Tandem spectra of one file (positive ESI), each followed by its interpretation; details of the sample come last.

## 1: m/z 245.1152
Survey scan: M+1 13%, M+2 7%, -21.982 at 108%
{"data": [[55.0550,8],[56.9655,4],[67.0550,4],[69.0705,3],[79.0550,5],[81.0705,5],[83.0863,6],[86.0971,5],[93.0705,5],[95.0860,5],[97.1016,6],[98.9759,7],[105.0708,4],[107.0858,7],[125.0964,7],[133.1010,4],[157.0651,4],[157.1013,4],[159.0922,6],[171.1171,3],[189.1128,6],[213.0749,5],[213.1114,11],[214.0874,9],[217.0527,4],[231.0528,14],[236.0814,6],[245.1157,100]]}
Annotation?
Fragments with one fitting formula: 133.1010 C10H13+, 125.0964 C8H13O+, 107.0858 C8H11+, 105.0708 C8H9+, 97.1016 C7H13+, 95.0860 C7H11+, 93.0705 C7H9+, 86.0971 C5H12N+, 83.0863 C6H11+, 81.0705 C6H9+, 79.0550 C6H7+, 69.0705 C5H9+, 67.0550 C5H7+, 55.0550 C4H7+. Often a marker: 86.0971 (leucine or isoleucine immonium); isomers are possible. It comes off at 337 s. CE 40.

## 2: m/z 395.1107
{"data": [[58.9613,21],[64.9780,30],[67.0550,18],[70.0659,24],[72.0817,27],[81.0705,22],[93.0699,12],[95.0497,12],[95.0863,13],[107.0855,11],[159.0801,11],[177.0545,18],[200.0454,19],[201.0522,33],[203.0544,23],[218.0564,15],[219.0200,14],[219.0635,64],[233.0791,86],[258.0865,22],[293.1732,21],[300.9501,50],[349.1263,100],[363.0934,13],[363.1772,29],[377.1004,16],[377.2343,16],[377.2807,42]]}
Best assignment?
Fragments with one fitting formula: 107.0855 C8H11+, 95.0863 C7H11+, 95.0497 C6H7O+, 93.0699 C7H9+, 81.0705 C6H9+, 72.0817 C4H10N+, 70.0659 C4H8N+, 67.0550 C5H7+. Often a marker: 70.0659 (proline immonium); isomers are possible. The spectrum may be mixed. It comes off at 337 s. CE 40.

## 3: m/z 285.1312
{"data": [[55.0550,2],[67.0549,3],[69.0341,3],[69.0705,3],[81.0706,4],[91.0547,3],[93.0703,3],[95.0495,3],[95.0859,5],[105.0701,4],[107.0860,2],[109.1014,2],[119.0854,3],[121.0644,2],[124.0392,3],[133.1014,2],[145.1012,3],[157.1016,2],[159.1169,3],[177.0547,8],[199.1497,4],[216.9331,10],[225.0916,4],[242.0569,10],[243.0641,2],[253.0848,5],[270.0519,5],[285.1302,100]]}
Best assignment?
Fragments with one fitting formula: 159.1169 C12H15+, 157.1016 C12H13+, 145.1012 C11H13+, 133.1014 C10H13+, 119.0854 C9H11+, 109.1014 C8H13+, 107.0860 C8H11+, 105.0701 C8H9+, 95.0859 C7H11+, 95.0495 C6H7O+, 93.0703 C7H9+, 91.0547 C7H7+, 81.0706 C6H9+, 69.0705 C5H9+, 69.0341 C4H5O+, 67.0549 C5H7+, 55.0550 C4H7+. Often a marker: 91.0547 (benzyl or tropylium); isomers are possible. The spectrum may be mixed. It comes off at 337 s. CE 40.

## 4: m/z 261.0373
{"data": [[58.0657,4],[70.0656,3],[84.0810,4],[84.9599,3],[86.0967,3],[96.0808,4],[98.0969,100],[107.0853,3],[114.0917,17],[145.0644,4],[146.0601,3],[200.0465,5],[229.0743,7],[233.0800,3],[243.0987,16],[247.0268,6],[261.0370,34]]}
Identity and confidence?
Unassigned. The spectrum may be mixed. It comes off at 337 s. CE 40.

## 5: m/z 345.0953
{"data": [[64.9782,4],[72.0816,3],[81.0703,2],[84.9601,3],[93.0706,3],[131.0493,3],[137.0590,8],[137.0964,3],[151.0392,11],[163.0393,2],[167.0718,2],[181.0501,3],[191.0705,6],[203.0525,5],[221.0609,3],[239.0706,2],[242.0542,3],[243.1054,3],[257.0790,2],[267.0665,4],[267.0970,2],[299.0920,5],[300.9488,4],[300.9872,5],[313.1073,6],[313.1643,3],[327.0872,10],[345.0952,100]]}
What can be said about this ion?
Ion formula probably C16H18NaO7+. This ion alone may not settle the call. The spectrum may be mixed. It comes off at 338 s. CE 40.

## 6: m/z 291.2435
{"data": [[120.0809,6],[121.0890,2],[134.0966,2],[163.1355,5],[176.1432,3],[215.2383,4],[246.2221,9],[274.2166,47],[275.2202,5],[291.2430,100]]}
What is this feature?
Likely formula C18H30N2O ([M+H]+, ion C18H31N2O+). Class: Pyridines and derivatives. Estimated probability 0.73. The spectrum may be mixed. It comes off at 338 s. CE 40.
Annotated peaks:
- 120.0809 = C8H10N+
- 134.0966 = C9H12N+
- 163.1355 = C11H17N+•
- 176.1432 = C12H18N+
- 246.2221 = C17H28N+ (CH3NO lost)
- 274.2166 = C18H28NO+ (NH3 lost)
- 291.2430 = C18H31N2O+ (precursor)

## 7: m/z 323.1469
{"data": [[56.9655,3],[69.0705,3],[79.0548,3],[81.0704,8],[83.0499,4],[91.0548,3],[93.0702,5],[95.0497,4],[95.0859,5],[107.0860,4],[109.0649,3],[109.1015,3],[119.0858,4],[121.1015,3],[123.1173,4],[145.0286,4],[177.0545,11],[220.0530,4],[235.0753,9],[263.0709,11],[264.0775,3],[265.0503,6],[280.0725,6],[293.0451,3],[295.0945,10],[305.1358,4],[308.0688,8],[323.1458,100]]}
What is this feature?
Ion formula probably C15H24NaO6+. This ion alone may not settle the call. Estimated probability 0.73. The spectrum may be mixed. It comes off at 338 s. CE 40.
Annotated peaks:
- 69.0705 = C5H9+
- 79.0548 = C6H7+
- 81.0704 = C6H9+
- 83.0499 = C5H7O+
- 91.0548 = C7H7+
- 93.0702 = C7H9+
- 95.0497 = C6H7O+
- 95.0859 = C7H11+
- 107.0860 = C8H11+
- 109.0649 = C7H9O+
- 109.1015 = C8H13+
- 119.0858 = C9H11+
- 121.1015 = C9H13+
- 123.1173 = C9H15+
- 145.0286 = C9H5O2+
- 177.0545 = C10H9O3+
- 305.1358 = C15H22NaO5+ (H2O lost)
- 323.1458 = C15H24NaO6+ (precursor)

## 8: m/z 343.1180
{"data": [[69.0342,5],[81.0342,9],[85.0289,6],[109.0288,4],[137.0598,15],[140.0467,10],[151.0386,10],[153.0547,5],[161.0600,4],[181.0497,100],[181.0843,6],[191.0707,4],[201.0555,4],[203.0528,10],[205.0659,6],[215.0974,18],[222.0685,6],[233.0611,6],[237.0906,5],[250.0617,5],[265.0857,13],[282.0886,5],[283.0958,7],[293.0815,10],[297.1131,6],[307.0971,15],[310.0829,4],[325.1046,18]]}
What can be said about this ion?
Likely formula C19H18O6 ([M+H]+, ion C19H19O6+). Estimated probability 0.74. The spectrum may be mixed. It comes off at 338 s. CE 40.
Annotated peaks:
- 69.0342 = C4H5O+
- 81.0342 = C5H5O+
- 85.0289 = C4H5O2+
- 109.0288 = C6H5O2+
- 137.0598 = C8H9O2+
- 140.0467 = C7H8O3+•
- 151.0386 = C8H7O3+
- 153.0547 = C8H9O3+
- 181.0497 = C9H9O4+
- 191.0707 = C11H11O3+
- 205.0659 = C15H9O+
- 233.0611 = C16H9O2+
- 237.0906 = C16H13O2+
- 265.0857 = C17H13O3+ (C2H6O3 lost)
- 293.0815 = C18H13O4+ (CH6O2 lost)
- 297.1131 = C18H17O4+ (CH2O2 lost)
- 307.0971 = C19H15O4+ (2 H2O lost)

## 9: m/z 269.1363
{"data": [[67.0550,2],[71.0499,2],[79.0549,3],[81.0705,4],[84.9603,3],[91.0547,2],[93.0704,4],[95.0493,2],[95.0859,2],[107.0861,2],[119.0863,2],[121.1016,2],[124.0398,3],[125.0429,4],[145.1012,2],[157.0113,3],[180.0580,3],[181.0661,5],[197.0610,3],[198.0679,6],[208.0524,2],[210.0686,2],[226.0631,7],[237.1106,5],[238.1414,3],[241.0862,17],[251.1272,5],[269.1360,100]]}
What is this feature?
Ion formula probably C12H22NaO5+. This ion alone may not settle the call. The spectrum may be mixed. It comes off at 338 s. CE 40.

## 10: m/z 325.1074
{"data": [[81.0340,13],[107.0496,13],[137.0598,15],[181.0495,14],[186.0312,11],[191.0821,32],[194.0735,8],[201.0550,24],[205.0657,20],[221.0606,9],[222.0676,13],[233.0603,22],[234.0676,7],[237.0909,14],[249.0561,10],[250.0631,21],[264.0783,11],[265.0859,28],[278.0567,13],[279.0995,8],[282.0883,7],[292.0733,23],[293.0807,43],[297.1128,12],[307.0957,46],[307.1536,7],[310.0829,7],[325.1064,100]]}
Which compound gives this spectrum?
The ion is C19H17O5+. Estimated probability 1.00. The spectrum may be mixed. It comes off at 338 s. CE 40.
Ranked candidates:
- COc1cc(-c2cc3cc(C=CC=O)cc(OC)c3o2)ccc1O as [M+H]+ (10%)
- Decarboxylated 8,5'-diferulic acid, COc1cc(C=Cc2cc(C=CC(=O)O)cc(OC)c2O)ccc1O as [M+H-H2O]+ (5%)
- none of these (85%)
Annotated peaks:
- 81.0340 = C5H5O+
- 107.0496 = C7H7O+
- 137.0598 = C8H9O2+
- 181.0495 = C9H9O4+
- 186.0312 = C11H6O3+•
- 194.0735 = C14H10O+•
- 201.0550 = C12H9O3+
- 205.0657 = C15H9O+
- 221.0606 = C15H9O2+
- 222.0676 = C15H10O2+•
- 233.0603 = C16H9O2+ (C3H8O3 lost)
- 234.0676 = C16H10O2+•
- 237.0909 = C16H13O2+ (C3H4O3 lost)
- 249.0561 = C16H9O3+ (C3H8O2 lost)
- 250.0631 = C16H10O3+•
- 264.0783 = C17H12O3+•
- 265.0859 = C17H13O3+ (C2H4O2 lost)
- 282.0883 = C17H14O4+•
- 292.0733 = C18H12O4+•
- 293.0807 = C18H13O4+ (CH4O lost)
- 297.1128 = C18H17O4+ (CO lost)
- 310.0829 = C18H14O5+•
- 325.1064 = C19H17O5+ (precursor)

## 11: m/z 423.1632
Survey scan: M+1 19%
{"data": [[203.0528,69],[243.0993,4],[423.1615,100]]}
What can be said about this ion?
Likely formula C19H28O9 ([M+Na]+, ion C19H28NaO9+). Estimated probability 0.85. It comes off at 338 s. CE 40.
Annotated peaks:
- 203.0528 = C6H12NaO6+
- 243.0993 = C13H16NaO3+
- 423.1615 = C19H28NaO9+ (precursor)

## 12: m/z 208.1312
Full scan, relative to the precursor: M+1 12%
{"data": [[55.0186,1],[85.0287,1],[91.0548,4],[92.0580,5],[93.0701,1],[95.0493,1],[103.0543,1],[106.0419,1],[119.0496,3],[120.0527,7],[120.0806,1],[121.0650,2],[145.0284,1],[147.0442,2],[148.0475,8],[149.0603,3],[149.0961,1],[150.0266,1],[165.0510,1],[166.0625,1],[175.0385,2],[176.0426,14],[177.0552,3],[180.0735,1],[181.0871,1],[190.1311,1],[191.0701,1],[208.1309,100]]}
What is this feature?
Fragments with one fitting formula: 120.0806 C8H10N+, 85.0287 C4H5O2+, 55.0186 C3H3O+. It comes off at 338 s. CE 40.

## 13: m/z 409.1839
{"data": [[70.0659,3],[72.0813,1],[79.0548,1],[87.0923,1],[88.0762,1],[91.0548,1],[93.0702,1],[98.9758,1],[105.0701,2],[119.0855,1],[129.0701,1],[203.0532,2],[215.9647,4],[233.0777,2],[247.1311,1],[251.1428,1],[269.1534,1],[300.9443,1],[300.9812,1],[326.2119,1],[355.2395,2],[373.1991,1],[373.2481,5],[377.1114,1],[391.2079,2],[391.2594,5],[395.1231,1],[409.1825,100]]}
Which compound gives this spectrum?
Fragments with one fitting formula: 129.0701 C10H9+, 119.0855 C9H11+, 105.0701 C8H9+, 93.0702 C7H9+, 91.0548 C7H7+, 88.0762 C4H10NO+, 87.0923 C4H11N2+, 79.0548 C6H7+, 72.0813 C4H10N+, 70.0659 C4H8N+. Often a marker: 91.0548 (benzyl or tropylium), 70.0659 (proline immonium); isomers are possible. The spectrum may be mixed. It comes off at 338 s. CE 40.

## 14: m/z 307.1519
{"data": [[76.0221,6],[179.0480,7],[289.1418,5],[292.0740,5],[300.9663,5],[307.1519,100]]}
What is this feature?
Ion formula probably C15H24NaO5+. This scan alone may not settle the call. The spectrum may be mixed. It comes off at 339 s. CE 40.

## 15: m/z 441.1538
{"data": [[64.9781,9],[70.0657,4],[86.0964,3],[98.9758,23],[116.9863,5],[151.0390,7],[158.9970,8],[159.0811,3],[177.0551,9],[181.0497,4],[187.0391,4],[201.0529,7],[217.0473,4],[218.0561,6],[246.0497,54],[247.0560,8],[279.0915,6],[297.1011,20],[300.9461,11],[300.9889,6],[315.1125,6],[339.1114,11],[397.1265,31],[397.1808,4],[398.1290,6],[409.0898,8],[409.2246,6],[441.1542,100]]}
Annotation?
Fragments with one fitting formula: 86.0964 C5H12N+, 70.0657 C4H8N+. The spectrum may be mixed. It comes off at 339 s. CE 40.

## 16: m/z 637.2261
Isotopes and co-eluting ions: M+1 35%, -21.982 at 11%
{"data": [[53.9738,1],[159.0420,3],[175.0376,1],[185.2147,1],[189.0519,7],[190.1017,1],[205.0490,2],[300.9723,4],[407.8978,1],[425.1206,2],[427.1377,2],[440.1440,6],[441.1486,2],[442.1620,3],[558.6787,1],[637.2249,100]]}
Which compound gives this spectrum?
Likely formula C32H38O12 ([M+Na]+, ion C32H38NaO12+). Class: Furanoid lignans. Estimated probability 0.93. It comes off at 339 s. CE 40.
Ranked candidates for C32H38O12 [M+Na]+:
- buddlenol C, COc1cc(C(O)C(CO)Oc2c(OC)cc(C3OCC4C(c5cc(OC)c(O)c(OC)c5)OCC34)cc2OC)ccc1O (13%)
- COc1cc(C2OCC3C(c4cc(OC)c(OC(CO)C(O)c5cccc(O)c5OC)c(OC)c4)OCC23)cc(OC)c1O (5%)
- none of these (82%)
Annotated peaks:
- 159.0420 = C8H8NaO2+
- 175.0376 = C8H8NaO3+
- 189.0519 = C9H10NaO3+
- 425.1206 = C21H22NaO8+
- 427.1377 = C21H24NaO8+
- 440.1440 = C22H25NaO8+•
- 637.2249 = C32H38NaO12+ (precursor)

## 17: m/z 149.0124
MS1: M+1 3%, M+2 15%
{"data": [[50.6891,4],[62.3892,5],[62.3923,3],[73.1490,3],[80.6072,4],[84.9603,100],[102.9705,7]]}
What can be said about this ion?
Probably not a sample metabolite as such: calcium adduct ion, CaC3H9O4+. Estimated probability 0.96. It comes off at 339 s. CE 40.

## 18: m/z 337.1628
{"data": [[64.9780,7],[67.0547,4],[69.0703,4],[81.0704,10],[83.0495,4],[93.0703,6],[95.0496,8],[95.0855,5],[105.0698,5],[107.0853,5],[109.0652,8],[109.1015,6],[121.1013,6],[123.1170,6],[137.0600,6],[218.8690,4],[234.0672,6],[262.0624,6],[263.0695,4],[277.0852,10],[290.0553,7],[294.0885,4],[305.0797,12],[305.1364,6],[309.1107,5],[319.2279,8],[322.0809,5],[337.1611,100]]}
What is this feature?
Neutral losses: CH4O to 305.1364. Fragments with one fitting formula: 123.1170 C9H15+, 121.1013 C9H13+, 109.1015 C8H13+, 109.0652 C7H9O+, 107.0853 C8H11+, 105.0698 C8H9+, 95.0855 C7H11+, 95.0496 C6H7O+, 93.0703 C7H9+, 83.0495 C5H7O+, 81.0704 C6H9+, 69.0703 C5H9+, 67.0547 C5H7+. The spectrum may be mixed. It comes off at 339 s. CE 40.

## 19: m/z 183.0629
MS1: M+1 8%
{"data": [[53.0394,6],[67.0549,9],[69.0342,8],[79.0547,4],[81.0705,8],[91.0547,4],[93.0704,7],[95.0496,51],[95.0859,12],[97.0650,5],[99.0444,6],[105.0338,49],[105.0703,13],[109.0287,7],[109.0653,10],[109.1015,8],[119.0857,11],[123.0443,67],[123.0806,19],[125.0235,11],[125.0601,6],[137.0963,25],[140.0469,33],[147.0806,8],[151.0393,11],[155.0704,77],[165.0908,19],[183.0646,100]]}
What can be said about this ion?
Fragments with one fitting formula: 125.0235 C6H5O3+, 109.0287 C6H5O2+, 99.0444 C5H7O2+, 97.0650 C6H9O+, 81.0705 C6H9+, 69.0342 C4H5O+, 67.0549 C5H7+, 53.0394 C4H5+. It comes off at 339 s. CE 40.

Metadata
Organism: Triticum aestivum
Instrument: Thermo Q Exactive HF-X Orbitrap
Strain: Zhengmai 7698
Extract: 80% methanol
Material: grain
Method: positive polarity, C18
Sample: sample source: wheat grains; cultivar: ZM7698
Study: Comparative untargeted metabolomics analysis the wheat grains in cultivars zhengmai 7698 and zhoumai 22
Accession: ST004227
